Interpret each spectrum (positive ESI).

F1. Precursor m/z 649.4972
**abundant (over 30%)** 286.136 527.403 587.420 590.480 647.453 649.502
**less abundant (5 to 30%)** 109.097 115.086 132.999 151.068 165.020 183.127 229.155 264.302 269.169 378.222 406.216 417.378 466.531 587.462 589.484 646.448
Low-mass fragments fit 115.086 C5H11N2O+. No formula scored well. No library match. Retention time: 10.1 min.

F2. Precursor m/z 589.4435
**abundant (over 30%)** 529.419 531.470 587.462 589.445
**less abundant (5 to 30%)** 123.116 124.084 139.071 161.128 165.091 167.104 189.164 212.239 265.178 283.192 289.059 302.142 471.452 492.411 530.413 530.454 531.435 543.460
Low-mass fragments fit 165.091 C10H13O2+, 123.116 C9H15+. No formula scored well. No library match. Retention time: 10.7 min.

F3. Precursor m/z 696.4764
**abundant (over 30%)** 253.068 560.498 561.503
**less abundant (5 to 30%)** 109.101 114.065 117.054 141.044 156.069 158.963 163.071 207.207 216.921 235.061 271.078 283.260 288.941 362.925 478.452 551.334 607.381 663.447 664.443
Low-mass fragments fit 117.054 C5H9O3+, 114.065 C4H8N3O+, 109.101 C8H13+. No formula scored well. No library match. Retention time: 11.4 min.

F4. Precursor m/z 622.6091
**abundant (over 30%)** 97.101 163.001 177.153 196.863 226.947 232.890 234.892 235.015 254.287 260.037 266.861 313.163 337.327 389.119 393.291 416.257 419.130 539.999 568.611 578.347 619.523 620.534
Ion formula probably C40H80NO3+. Some main peaks are unassigned, so the spectrum may be mixed. Retention time: 12.5 min.

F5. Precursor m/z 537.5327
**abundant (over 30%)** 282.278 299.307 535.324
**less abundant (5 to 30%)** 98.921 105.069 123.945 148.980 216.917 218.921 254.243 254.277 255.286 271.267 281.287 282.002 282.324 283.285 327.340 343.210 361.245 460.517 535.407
Ion formula probably C34H69N2O2+. Some main peaks are unassigned, so the spectrum may be mixed. Retention time: 12.5 min.

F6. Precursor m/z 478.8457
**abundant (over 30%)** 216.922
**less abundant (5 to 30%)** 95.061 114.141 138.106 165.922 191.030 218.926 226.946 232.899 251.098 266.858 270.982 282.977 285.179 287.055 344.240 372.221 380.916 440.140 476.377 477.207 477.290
Low-mass fragments fit 95.061 C5H7N2+. No formula scored well. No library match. Retention time: 12.8 min.

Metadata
Species: Homo sapiens
Acquired on: maXis
This injection: material: cystic fibrosis sputum; clinical group: cystic fibrosis; treatment: culture in medium at set pH; dose: pH 5
Dataset: WinCF pH Experiment Dec 2015
